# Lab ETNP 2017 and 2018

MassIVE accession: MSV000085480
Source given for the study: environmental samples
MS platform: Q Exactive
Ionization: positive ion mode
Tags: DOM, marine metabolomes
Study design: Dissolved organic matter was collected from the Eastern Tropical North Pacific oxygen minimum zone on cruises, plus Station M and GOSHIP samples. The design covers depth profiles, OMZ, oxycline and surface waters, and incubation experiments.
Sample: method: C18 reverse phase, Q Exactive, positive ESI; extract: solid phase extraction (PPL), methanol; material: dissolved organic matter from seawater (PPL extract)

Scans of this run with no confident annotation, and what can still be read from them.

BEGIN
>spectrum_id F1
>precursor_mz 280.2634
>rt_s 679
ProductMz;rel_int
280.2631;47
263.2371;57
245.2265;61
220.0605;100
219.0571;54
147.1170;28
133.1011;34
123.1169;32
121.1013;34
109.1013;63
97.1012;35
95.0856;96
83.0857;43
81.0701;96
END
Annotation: Composition C18H34NO+; not identified further. Estimated probability 0.99.
Assigned peaks: 81.0701: C6H9+; 83.0857: C6H11+; 95.0856: C7H11+; 97.1012: C7H13+; 109.1013: C8H13+; 121.1013: C9H13+; 123.1169: C9H15+; 133.1011: C10H13+; 147.1170: C11H15+; 245.2265: C18H29+ loss of H2O + NH3; 263.2371: C18H31O+ loss of NH3; 280.2631: precursor

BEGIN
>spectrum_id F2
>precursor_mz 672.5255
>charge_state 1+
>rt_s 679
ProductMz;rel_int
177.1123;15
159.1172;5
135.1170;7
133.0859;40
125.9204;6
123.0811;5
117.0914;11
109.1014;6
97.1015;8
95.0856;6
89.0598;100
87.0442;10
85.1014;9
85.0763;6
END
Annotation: Tentatively CCCCCCCCCCCCCCOCCOCCOCCOCCOCCOCCOCCOCCOCCOCCO or a related isomer (C34H70O11, [M+NH4]+). Class: Organooxygen compounds. Estimated probability 0.63.
Candidates for C34H70O11 [M+NH4]+, with the chance of each: CCCCCCCCCCCCCCOCCOCCOCCOCCOCCOCCOCCOCCOCCOCCO (0.63); not listed (0.37)
Assigned peaks: 85.1014: C6H13+; 87.0442: C4H7O2+; 89.0598: C4H9O2+; 95.0856: C7H11+; 97.1015: C7H13+; 109.1014: C8H13+; 117.0914: C6H13O2+; 123.0811: C8H11O+; 133.0859: C6H13O3+; 135.1170: C10H15+; 159.1172: C12H15+; 177.1123: C8H17O4+

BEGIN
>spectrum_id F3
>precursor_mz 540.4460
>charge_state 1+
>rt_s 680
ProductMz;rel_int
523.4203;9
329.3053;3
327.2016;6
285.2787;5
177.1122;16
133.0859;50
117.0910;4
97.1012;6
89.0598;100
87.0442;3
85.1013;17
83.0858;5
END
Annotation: Tentatively CCCCCCCCCCCCCCOCCOCCOCCOCCOCCOCCOCCO or a related isomer (C28H58O8, [M+NH4]+). Class: Organooxygen compounds. Estimated probability 0.53.
Candidates for C28H58O8 [M+NH4]+, with the chance of each: CCCCCCCCCCCCCCOCCOCCOCCOCCOCCOCCOCCO (0.53); not listed (0.47)
Assigned peaks: 83.0858: C6H11+; 85.1013: C6H13+; 97.1012: C7H13+; 117.0910: C6H13O2+; 285.2787: C18H37O2+; 327.2016: C14H31O8+; 523.4203: C28H59O8+ loss of NH3

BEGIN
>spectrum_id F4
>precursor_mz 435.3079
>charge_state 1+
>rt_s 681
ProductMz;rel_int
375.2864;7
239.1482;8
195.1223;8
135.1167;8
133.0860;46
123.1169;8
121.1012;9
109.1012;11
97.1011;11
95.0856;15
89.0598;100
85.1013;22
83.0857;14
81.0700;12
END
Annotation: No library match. Formula candidates: C24H44NaO5+ 0.14. Fragments with one fitting formula: 135.1167 C10H15+, 133.0860 C6H13O3+, 123.1169 C9H15+, 121.1012 C9H13+, 109.1012 C8H13+, 97.1011 C7H13+, 95.0856 C7H11+, 89.0598 C4H9O2+, 85.1013 C6H13+, 83.0857 C6H11+, 81.0700 C6H9+.

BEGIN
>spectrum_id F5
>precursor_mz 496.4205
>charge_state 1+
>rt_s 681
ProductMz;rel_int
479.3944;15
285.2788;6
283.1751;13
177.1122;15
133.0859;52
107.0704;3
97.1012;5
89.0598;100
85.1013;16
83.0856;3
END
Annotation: Tentatively 3,6,9,12,15,18-Hexaoxadotriacontan-1-ol, CCCCCCCCCCCCCCOCCOCCOCCOCCOCCOCCO or a related isomer (C26H54O7, [M+NH4]+). Class: Organooxygen compounds. Estimated probability 0.59.
Candidates for C26H54O7 [M+NH4]+, with the chance of each: 3,6,9,12,15,18-Hexaoxadotriacontan-1-ol, CCCCCCCCCCCCCCOCCOCCOCCOCCOCCOCCO (0.59); not listed (0.41)
Assigned peaks: 85.1013: C6H13+; 97.1012: C7H13+; 283.1751: C12H27O7+; 479.3944: C26H55O7+ loss of NH3

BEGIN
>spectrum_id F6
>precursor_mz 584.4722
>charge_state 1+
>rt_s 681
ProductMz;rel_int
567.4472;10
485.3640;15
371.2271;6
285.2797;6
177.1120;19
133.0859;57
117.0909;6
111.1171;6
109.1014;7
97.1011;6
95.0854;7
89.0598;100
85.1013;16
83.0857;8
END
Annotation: Tentatively CCCCCCCCCCCCCCOCCOCCOCCOCCOCCOCCOCCOCCO or a related isomer (C30H62O9, [M+NH4]+). Class: Organooxygen compounds. Estimated probability 0.62.
Candidates for C30H62O9 [M+NH4]+, with the chance of each: CCCCCCCCCCCCCCOCCOCCOCCOCCOCCOCCOCCOCCO (0.62); not listed (0.38)
Assigned peaks: 83.0857: C6H11+; 85.1013: C6H13+; 89.0598: C4H9O2+; 95.0854: C7H11+; 97.1011: C7H13+; 109.1014: C8H13+; 111.1171: C8H15+; 117.0909: C6H13O2+; 133.0859: C6H13O3+; 177.1120: C8H17O4+; 285.2797: C18H37O2+; 371.2271: C16H35O9+; 567.4472: C30H63O9+ loss of NH3

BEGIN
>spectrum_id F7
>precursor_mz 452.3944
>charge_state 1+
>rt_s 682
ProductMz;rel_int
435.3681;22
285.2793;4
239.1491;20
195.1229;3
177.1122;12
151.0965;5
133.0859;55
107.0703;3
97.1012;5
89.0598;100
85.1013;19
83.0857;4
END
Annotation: Likely CCCCCCCCCCCCCCOCCOCCOCCOCCOCCO or a close isomer (C24H50O6, [M+NH4]+). Class: Organooxygen compounds. Estimated probability 0.73.
Candidates for C24H50O6 [M+NH4]+, with the chance of each: CCCCCCCCCCCCCCOCCOCCOCCOCCOCCO (0.73); not listed (0.27)
Assigned peaks: 85.1013: C6H13+; 97.1012: C7H13+; 151.0965: C6H15O4+; 239.1491: C10H23O6+; 435.3681: C24H51O6+ loss of NH3

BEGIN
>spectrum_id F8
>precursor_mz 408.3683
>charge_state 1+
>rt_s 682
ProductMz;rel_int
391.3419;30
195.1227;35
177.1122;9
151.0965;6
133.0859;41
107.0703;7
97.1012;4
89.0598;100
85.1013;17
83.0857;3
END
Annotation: Tentatively 2-[2-[2-(2-tetradecoxyethoxy)ethoxy]ethoxy]ethanol, CCCCCCCCCCCCCCOCCOCCOCCOCCO or a related isomer (C22H46O5, [M+NH4]+). Class: Organooxygen compounds. Estimated probability 0.69.
Candidates for C22H46O5 [M+NH4]+, with the chance of each: 2-[2-[2-(2-tetradecoxyethoxy)ethoxy]ethoxy]ethanol, CCCCCCCCCCCCCCOCCOCCOCCOCCO (0.69); not listed (0.31)
Assigned peaks: 85.1013: C6H13+; 107.0703: C4H11O3+; 151.0965: C6H15O4+; 195.1227: C8H19O5+; 391.3419: C22H47O5+ loss of NH3

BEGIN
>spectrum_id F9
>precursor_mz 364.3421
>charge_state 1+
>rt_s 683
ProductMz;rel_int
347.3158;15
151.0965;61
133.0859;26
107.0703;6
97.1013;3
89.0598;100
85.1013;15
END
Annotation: Tentatively 2-[2-(2-tetradecoxyethoxy)ethoxy]ethanol, CCCCCCCCCCCCCCOCCOCCOCCO or a related isomer (C20H42O4, [M+NH4]+). Class: Organooxygen compounds. Estimated probability 0.61.
Candidates for C20H42O4 [M+NH4]+, with the chance of each: 2-[2-(2-tetradecoxyethoxy)ethoxy]ethanol, CCCCCCCCCCCCCCOCCOCCOCCO (0.61); not listed (0.39)
Assigned peaks: 85.1013: C6H13+; 107.0703: C4H11O3+; 151.0965: C6H15O4+; 347.3158: C20H43O4+ loss of NH3

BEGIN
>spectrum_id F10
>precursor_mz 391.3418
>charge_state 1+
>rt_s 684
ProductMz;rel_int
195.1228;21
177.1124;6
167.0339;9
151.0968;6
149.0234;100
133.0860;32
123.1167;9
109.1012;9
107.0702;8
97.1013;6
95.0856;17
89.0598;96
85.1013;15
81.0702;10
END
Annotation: Composition C22H47O5+; not identified further. Class: Organooxygen compounds. Estimated probability 1.00.
Assigned peaks: 81.0702: C6H9+; 85.1013: C6H13+; 95.0856: C7H11+; 97.1013: C7H13+; 107.0702: C4H11O3+; 109.1012: C8H13+; 123.1167: C9H15+; 151.0968: C6H15O4+; 195.1228: C8H19O5+

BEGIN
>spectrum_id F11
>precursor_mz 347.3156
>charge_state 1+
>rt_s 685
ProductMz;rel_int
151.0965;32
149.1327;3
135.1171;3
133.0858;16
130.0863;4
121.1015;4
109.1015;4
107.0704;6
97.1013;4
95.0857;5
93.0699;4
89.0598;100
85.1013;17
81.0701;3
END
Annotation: Likely 2-[2-(2-tetradecoxyethoxy)ethoxy]ethanol, CCCCCCCCCCCCCCOCCOCCOCCO or a close isomer (C20H42O4, [M+H]+). Class: Organooxygen compounds. Estimated probability 0.71.
Candidates for C20H42O4 [M+H]+, with the chance of each: 2-[2-(2-tetradecoxyethoxy)ethoxy]ethanol, CCCCCCCCCCCCCCOCCOCCOCCO (0.71); not listed (0.29)
Assigned peaks: 85.1013: C6H13+; 95.0857: C7H11+; 97.1013: C7H13+; 107.0704: C4H11O3+; 121.1015: C9H13+; 151.0965: C6H15O4+

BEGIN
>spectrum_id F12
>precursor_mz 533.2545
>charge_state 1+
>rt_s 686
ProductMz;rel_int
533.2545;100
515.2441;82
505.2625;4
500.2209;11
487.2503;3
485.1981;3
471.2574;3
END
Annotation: C33H33N4O3+; most likely C33H32N4O3 as [M+H]+. No structure assigned. Class: Tetrapyrroles and derivatives. Estimated probability 0.81.
Assigned peaks: 500.2209: C32H28N4O2+•; 515.2441: C33H31N4O2+ loss of H2O; 533.2545: precursor

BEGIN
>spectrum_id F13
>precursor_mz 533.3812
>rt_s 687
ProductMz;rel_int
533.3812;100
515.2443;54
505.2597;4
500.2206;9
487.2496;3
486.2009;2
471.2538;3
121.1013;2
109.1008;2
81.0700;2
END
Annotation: Composition C30H54NaO6+; not identified further. Another ion of the same compound would help confirm this.

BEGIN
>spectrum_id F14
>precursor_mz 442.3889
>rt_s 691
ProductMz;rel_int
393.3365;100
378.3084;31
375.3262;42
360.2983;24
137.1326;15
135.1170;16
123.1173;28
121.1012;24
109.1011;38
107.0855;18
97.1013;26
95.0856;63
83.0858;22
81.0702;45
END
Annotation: Tentatively the lipid FA 25:2;O2 methyl ester (C26H48O4, [M+NH4]+). Estimated probability 0.54.
Assigned peaks: 81.0702: C6H9+; 83.0858: C6H11+; 95.0856: C7H11+; 97.1013: C7H13+; 107.0855: C8H11+; 109.1011: C8H13+; 121.1012: C9H13+; 123.1173: C9H15+; 135.1170: C10H15+; 137.1326: C10H17+; 375.3262: C25H43O2+ loss of CH9NO2; 393.3365: C25H45O3+ loss of CH7NO

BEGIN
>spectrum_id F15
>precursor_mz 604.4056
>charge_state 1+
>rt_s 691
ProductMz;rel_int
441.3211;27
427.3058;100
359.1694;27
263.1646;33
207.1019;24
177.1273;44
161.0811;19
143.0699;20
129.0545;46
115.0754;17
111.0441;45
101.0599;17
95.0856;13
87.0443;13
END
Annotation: Tentative composition C32H54N5O6+. This spectrum alone may not be enough to confirm it. Estimated probability 0.51.
Assigned peaks: 87.0443: C4H7O2+; 95.0856: C7H11+; 101.0599: C5H9O2+; 111.0441: C6H7O2+; 115.0754: C6H11O2+; 129.0545: C6H9O3+; 143.0699: C7H11O3+; 161.0811: C7H13O4+; 177.1273: C12H17O+; 207.1019: C12H15O3+; 263.1646: C16H23O3+; 441.3211: C25H45O6+

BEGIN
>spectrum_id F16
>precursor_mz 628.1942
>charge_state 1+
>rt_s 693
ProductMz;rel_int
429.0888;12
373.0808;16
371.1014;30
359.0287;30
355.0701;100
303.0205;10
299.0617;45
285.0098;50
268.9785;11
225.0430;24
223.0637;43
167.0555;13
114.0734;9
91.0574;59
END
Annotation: Likely siloxane background ion. Estimated probability 0.95.

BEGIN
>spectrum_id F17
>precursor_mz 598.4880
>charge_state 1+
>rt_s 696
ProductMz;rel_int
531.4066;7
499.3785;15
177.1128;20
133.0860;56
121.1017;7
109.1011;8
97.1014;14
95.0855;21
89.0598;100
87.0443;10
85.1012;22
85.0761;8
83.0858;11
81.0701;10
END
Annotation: Tentatively CCCCCCCCCCCCCCCOCCOCCOCCOCCOCCOCCOCCOCCO or a related isomer (C31H64O9, [M+NH4]+). Class: Organooxygen compounds. Estimated probability 0.63.
Candidates for C31H64O9 [M+NH4]+, with the chance of each: CCCCCCCCCCCCCCCOCCOCCOCCOCCOCCOCCOCCOCCO (0.63); not listed (0.37)
Assigned peaks: 81.0701: C6H9+; 83.0858: C6H11+; 85.1012: C6H13+; 87.0443: C4H7O2+; 95.0855: C7H11+; 97.1014: C7H13+; 109.1011: C8H13+; 121.1017: C9H13+

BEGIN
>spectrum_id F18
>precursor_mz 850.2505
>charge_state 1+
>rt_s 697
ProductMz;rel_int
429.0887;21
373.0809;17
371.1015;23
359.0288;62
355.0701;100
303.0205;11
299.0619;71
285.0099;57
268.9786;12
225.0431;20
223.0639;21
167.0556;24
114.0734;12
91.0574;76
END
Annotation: Likely siloxane background ion. Estimated probability 0.95.

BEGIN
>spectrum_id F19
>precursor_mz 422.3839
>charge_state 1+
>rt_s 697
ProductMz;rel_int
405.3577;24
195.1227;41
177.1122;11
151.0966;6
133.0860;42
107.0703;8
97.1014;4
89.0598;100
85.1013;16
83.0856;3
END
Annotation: Tentatively 2-[2-[2-(2-pentadecoxyethoxy)ethoxy]ethoxy]ethanol, CCCCCCCCCCCCCCCOCCOCCOCCOCCO or a related isomer (C23H48O5, [M+NH4]+). Class: Organooxygen compounds. Estimated probability 0.52.
Candidates for C23H48O5 [M+NH4]+, with the chance of each: 2-[2-[2-(2-pentadecoxyethoxy)ethoxy]ethoxy]ethanol, CCCCCCCCCCCCCCCOCCOCCOCCOCCO (0.52); not listed (0.48)
Assigned peaks: 85.1013: C6H13+; 107.0703: C4H11O3+; 151.0966: C6H15O4+; 195.1227: C8H19O5+; 405.3577: C23H49O5+ loss of NH3

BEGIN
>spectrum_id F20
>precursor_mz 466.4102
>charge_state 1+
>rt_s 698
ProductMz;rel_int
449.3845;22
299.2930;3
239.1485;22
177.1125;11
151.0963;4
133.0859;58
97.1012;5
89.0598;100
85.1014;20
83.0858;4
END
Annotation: Tentatively CCCCCCCCCCCCCCCOCCOCCOCCOCCOCCO or a related isomer (C25H52O6, [M+NH4]+). Class: Organooxygen compounds. Estimated probability 0.53.
Candidates for C25H52O6 [M+NH4]+, with the chance of each: CCCCCCCCCCCCCCCOCCOCCOCCOCCOCCO (0.53); not listed (0.47)
Assigned peaks: 83.0858: C6H11+; 85.1014: C6H13+; 97.1012: C7H13+; 239.1485: C10H23O6+; 449.3845: C25H53O6+ loss of NH3

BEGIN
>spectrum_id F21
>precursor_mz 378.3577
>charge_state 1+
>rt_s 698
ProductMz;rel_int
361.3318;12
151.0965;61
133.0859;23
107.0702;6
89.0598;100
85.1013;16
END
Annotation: Tentatively 2-[2-(2-pentadecoxyethoxy)ethoxy]ethanol, CCCCCCCCCCCCCCCOCCOCCOCCO or a related isomer (C21H44O4, [M+NH4]+). Class: Organooxygen compounds. Estimated probability 0.66.
Candidates for C21H44O4 [M+NH4]+, with the chance of each: 2-[2-(2-pentadecoxyethoxy)ethoxy]ethanol, CCCCCCCCCCCCCCCOCCOCCOCCO (0.66); not listed (0.34)
Assigned peaks: 85.1013: C6H13+; 107.0702: C4H11O3+; 151.0965: C6H15O4+; 361.3318: C21H45O4+ loss of NH3

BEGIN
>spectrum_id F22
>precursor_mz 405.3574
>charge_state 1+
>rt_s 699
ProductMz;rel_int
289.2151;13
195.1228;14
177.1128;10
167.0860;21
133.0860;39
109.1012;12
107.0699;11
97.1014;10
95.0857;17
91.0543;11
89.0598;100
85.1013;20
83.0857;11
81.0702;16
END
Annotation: C23H49O5+; most likely C23H48O5 as [M+H]+. No structure assigned. Estimated probability 0.81.
Candidates for C23H48O5 [M+H]+, with the chance of each: 2-[2-[2-(2-pentadecoxyethoxy)ethoxy]ethoxy]ethanol, CCCCCCCCCCCCCCCOCCOCCOCCOCCO (0.44); CC(C)CCCC(C)CCCC(C)CCOCCOCCOCCOCCO (0.06); not listed (0.50)
Assigned peaks: 81.0702: C6H9+; 83.0857: C6H11+; 85.1013: C6H13+; 91.0543: C7H7+; 95.0857: C7H11+; 97.1014: C7H13+; 107.0699: C4H11O3+; 109.1012: C8H13+; 195.1228: C8H19O5+

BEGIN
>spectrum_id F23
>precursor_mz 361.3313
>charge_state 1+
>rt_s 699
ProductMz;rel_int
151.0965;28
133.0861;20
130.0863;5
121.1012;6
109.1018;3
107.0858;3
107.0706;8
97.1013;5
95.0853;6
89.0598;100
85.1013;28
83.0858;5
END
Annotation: Likely 2-[2-(2-pentadecoxyethoxy)ethoxy]ethanol, CCCCCCCCCCCCCCCOCCOCCOCCO or a close isomer (C21H44O4, [M+H]+). Class: Organooxygen compounds. Estimated probability 0.74.
Candidates for C21H44O4 [M+H]+, with the chance of each: 2-[2-(2-pentadecoxyethoxy)ethoxy]ethanol, CCCCCCCCCCCCCCCOCCOCCOCCO (0.74); not listed (0.26)
Assigned peaks: 83.0858: C6H11+; 85.1013: C6H13+; 95.0853: C7H11+; 97.1013: C7H13+; 107.0706: C4H11O3+; 121.1012: C9H13+; 151.0965: C6H15O4+

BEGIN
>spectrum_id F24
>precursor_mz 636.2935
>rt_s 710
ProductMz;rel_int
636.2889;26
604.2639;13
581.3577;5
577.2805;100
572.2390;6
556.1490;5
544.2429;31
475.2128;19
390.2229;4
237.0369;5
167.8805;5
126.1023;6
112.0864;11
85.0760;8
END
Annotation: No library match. No confident formula. Fragments with one fitting formula: 126.1023 C6H12N3+, 85.0760 C4H9N2+.

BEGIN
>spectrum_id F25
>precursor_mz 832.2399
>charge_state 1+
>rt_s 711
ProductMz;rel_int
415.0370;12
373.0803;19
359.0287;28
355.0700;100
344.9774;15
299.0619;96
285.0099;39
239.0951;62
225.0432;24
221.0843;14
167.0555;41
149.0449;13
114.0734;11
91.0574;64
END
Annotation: Likely siloxane background ion. Estimated probability 0.95.

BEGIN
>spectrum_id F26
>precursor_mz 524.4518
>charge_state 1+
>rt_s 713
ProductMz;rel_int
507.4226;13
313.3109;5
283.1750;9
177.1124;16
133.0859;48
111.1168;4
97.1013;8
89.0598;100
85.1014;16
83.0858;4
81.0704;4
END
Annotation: Tentatively CCCCCCCCCCCCCCCCOCCOCCOCCOCCOCCOCCO or a related isomer (C28H58O7, [M+NH4]+). Class: Organooxygen compounds. Estimated probability 0.57.
Candidates for C28H58O7 [M+NH4]+, with the chance of each: CCCCCCCCCCCCCCCCOCCOCCOCCOCCOCCOCCO (0.57); not listed (0.43)
Assigned peaks: 83.0858: C6H11+; 85.1014: C6H13+; 97.1013: C7H13+; 283.1750: C12H27O7+

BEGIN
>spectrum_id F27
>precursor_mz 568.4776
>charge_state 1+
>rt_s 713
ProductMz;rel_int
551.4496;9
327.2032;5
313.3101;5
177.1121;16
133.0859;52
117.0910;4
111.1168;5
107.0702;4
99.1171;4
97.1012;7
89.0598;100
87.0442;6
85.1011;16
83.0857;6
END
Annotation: Tentatively CCCCCCCCCCCCCCCCOCCOCCOCCOCCOCCOCCOCCO or a related isomer (C30H62O8, [M+NH4]+). Class: Organooxygen compounds. Estimated probability 0.70.
Candidates for C30H62O8 [M+NH4]+, with the chance of each: CCCCCCCCCCCCCCCCOCCOCCOCCOCCOCCOCCOCCO (0.70); not listed (0.30)
Assigned peaks: 83.0857: C6H11+; 85.1011: C6H13+; 87.0442: C4H7O2+; 97.1012: C7H13+; 111.1168: C8H15+; 117.0910: C6H13O2+

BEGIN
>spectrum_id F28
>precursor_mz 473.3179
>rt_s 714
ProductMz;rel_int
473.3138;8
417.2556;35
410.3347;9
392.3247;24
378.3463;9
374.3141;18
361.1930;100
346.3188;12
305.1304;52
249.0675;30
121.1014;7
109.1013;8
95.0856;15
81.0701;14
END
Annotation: Tentative composition C29H46O3P+. Another ion of the same compound would help confirm this. Estimated probability 0.57.
Assigned peaks: 81.0701: C6H9+; 95.0856: C7H11+; 109.1013: C8H13+; 121.1014: C9H13+; 249.0675: C13H14O3P+; 305.1304: C17H22O3P+; 361.1930: C21H30O3P+; 417.2556: C25H38O3P+ loss of C4H8; 473.3138: precursor

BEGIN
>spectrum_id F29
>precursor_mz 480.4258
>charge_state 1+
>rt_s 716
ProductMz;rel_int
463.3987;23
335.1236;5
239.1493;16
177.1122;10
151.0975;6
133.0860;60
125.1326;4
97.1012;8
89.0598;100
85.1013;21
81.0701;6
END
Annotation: Tentatively 2-[2-[2-[2-(2-hexadecoxyethoxy)ethoxy]ethoxy]ethoxy]ethanol, CCCCCCCCCCCCCCCCOCCOCCOCCOCCOCCO or a related isomer (C26H54O6, [M+NH4]+). Class: Organooxygen compounds. Estimated probability 0.69.
Candidates for C26H54O6 [M+NH4]+, with the chance of each: 2-[2-[2-[2-(2-hexadecoxyethoxy)ethoxy]ethoxy]ethoxy]ethanol, CCCCCCCCCCCCCCCCOCCOCCOCCOCCOCCO (0.69); not listed (0.31)
Assigned peaks: 81.0701: C6H9+; 85.1013: C6H13+; 97.1012: C7H13+; 125.1326: C9H17+; 151.0975: C6H15O4+; 239.1493: C10H23O6+; 463.3987: C26H55O6+ loss of NH3
